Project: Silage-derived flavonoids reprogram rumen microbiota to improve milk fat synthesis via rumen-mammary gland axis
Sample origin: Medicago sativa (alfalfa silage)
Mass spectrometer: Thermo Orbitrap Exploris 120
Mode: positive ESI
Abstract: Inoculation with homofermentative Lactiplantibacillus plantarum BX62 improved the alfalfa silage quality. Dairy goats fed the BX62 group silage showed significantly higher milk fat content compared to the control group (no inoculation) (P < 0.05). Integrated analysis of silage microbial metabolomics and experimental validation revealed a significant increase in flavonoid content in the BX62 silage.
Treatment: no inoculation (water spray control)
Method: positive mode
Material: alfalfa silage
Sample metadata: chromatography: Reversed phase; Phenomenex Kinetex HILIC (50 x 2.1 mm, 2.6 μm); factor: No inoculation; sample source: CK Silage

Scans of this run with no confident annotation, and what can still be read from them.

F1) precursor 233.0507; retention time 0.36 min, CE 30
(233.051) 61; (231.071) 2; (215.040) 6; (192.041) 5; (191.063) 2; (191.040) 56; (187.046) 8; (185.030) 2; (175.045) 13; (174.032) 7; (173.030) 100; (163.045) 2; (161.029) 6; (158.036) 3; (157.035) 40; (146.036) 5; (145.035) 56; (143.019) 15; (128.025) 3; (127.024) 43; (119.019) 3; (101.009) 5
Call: Neutral losses: C2H2O to 191.040, C2H4O2 to 173.030. The spectrum may be mixed.

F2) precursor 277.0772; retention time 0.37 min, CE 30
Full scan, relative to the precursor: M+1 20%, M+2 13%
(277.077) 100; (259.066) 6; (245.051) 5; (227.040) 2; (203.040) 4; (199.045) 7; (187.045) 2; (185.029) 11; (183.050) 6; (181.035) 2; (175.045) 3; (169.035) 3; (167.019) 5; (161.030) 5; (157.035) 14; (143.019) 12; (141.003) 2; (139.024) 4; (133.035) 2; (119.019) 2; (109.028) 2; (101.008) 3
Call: Neutral losses: H2O to 259.066, CH4O to 245.051.

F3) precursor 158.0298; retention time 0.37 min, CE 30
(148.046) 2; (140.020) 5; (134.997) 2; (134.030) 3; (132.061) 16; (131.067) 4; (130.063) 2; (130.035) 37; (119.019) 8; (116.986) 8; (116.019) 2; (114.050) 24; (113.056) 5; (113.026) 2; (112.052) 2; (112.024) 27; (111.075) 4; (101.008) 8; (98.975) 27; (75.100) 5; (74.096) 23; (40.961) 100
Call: Neutral losses: CO to 130.035. The spectrum may be mixed.

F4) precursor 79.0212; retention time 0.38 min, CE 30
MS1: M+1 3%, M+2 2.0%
(79.021) 100 "C2H7OS+ precursor"; (70.013) 3; (67.510) 2; (63.998) 7; (62.019) 1; (61.011) 5 "C2H5S+ (loss of H2O)"; (58.505) 2; (56.965) 2; (42.034) 2
Call: Likely Dimethyl sulfoxide, C[S+](C)[O-] (C2H6OS, [M+H]+). Class: Sulfoxides. Estimated probability 0.85.
Structure candidates for C2H6OS [M+H]+, most likely first: Dimethyl sulfoxide, C[S+](C)[O-] (85%); 2-Mercaptoethanol, OCCS (10%); something else (5%)

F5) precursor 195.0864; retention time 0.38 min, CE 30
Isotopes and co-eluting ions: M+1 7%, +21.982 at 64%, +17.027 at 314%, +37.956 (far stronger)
(195.088) 5 "C7H15O6+ precursor"; (151.951) 37; (136.939) 3; (127.039) 12 "C6H7O3+ (loss of CH8O3)"; (115.973) 2; (113.060) 3; (110.032) 3; (109.028) 100 "C6H5O2+ (loss of CH10O4)"; (99.044) 10 "C5H7O2+ (loss of C2H8O4)"; (94.930) 36; (89.978) 2; (85.028) 8 "C4H5O2+ (loss of C3H10O4)"; (82.037) 2; (81.034) 77 "C5H5O+ (loss of C2H10O5)"; (75.044) 3; (71.049) 11 "C4H7O+ (loss of C3H8O5)"; (70.991) 2; (69.034) 6 "C4H5O+ (loss of C3H10O5)"; (49.038) 2
Call: Tentatively Quebrachitol, COC1C(O)C(O)C(O)C(O)C1O or a related isomer (C7H14O6, [M+H]+). Class: Organooxygen compounds. Estimated probability 0.56.
Structure candidates for C7H14O6 [M+H]+, most likely first: Quebrachitol, COC1C(O)C(O)C(O)C(O)C1O (56%); COCC1(O)C(O)C(O)C(O)C1O (in silico) (4%); something else (40%)

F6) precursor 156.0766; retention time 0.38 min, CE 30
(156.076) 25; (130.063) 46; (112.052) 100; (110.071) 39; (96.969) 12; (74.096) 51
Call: The ion is C6H10N3O2+. The spectrum may be mixed.

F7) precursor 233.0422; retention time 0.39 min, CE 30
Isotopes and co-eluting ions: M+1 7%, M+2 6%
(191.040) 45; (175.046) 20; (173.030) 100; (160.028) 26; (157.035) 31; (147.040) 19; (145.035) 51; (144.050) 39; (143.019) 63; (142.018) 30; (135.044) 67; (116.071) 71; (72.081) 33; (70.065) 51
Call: By mass alone: 116.071 C5H10NO2+, 72.081 C4H10N+, 70.065 C4H8N+. Often a marker: 70.065 (proline immonium); isomers are possible.

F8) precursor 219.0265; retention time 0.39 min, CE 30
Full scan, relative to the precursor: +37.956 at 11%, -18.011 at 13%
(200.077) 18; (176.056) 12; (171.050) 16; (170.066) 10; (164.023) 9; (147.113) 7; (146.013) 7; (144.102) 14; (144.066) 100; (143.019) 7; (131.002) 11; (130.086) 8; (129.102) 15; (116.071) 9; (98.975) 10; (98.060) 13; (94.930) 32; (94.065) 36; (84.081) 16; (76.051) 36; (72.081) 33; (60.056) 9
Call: Unassigned.

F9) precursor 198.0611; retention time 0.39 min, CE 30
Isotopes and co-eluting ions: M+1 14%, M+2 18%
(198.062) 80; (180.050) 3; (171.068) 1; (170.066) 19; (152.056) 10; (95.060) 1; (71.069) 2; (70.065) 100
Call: Neutral losses: CO to 170.066. Candidate ion formulas, none certain: C5H12NO7+ 0.89. The first would be C5H11NO7 as [M+H]+. Assuming C5H12NO7+: fragments: 170.066 C4H12NO6+, 152.056 C4H10NO5+.

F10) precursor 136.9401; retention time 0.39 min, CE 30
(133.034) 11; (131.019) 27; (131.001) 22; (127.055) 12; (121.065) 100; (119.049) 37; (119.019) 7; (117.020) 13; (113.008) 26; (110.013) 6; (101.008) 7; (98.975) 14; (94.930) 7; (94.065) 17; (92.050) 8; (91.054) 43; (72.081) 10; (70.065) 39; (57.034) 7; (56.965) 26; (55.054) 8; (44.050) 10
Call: Unassigned.

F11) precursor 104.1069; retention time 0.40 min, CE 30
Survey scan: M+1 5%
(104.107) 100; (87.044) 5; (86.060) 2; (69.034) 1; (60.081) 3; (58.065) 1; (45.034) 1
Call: The ion is C5H14NO+.

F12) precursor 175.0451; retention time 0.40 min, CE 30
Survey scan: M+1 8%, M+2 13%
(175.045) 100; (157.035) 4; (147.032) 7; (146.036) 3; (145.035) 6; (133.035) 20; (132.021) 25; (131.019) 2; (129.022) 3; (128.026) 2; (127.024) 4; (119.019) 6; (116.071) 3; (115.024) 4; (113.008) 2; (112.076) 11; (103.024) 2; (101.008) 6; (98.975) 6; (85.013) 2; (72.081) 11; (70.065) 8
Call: Neutral losses: H2O to 157.035, CH2O to 145.035, C2H2O to 133.035, C2H4O2 to 115.024.

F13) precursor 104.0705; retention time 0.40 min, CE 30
(104.071) 44 "C4H10NO2+ precursor"; (87.044) 100 "C4H7O2+ (loss of NH3)"; (86.060) 39 "C4H8NO+ (loss of H2O)"; (69.034) 10 "C4H5O+ (loss of H2O + NH3)"; (60.081) 44 "C3H10N+ (loss of CO2)"; (58.065) 12 "C3H8N+ (loss of CH2O2)"; (45.034) 13 "C2H5O+ (loss of C2H5NO)"
Call: [M+H]+ of C4H9NO2; best candidate, uncertain: gamma-Aminobutyric acid, NCCCC(=O)O. This scan alone may not settle the call. Estimated probability 0.54. The spectrum may be mixed.
Structure candidates for C4H9NO2 [M+H]+, most likely first: gamma-Aminobutyric acid, NCCCC(=O)O (54%); 3-Aminobutanoic acid, CC(N)CC(=O)O (4%); something else (42%)

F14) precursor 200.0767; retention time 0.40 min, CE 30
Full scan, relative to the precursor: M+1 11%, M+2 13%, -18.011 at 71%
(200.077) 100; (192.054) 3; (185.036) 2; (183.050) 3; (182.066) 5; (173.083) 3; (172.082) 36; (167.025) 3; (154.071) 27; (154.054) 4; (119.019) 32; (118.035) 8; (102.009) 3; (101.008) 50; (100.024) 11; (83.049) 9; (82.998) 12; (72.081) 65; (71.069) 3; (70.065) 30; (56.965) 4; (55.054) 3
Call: Neutral losses: CO to 172.082, CH2O2 to 154.071.

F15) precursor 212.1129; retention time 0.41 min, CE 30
(202.055) 3; (195.076) 4; (194.066) 4; (187.075) 7; (185.046) 3; (184.081) 13 "C5H14NO6+ (loss of C2H4)"; (184.046) 29; (169.066) 5; (166.071) 10 "C5H12NO5+ (loss of C2H6O)"; (166.035) 20; (144.102) 16; (140.037) 3; (131.018) 3; (116.071) 23; (113.008) 7 "CH5O6+ (loss of C6H13N)"; (109.028) 6 "C6H5O2+ (loss of CH13NO4)"; (98.976) 6; (97.991) 4; (84.081) 80; (81.033) 3; (72.081) 6; (70.065) 100
Call: Ion formula probably C7H18NO6+. Estimated probability 0.89. The spectrum may be mixed.
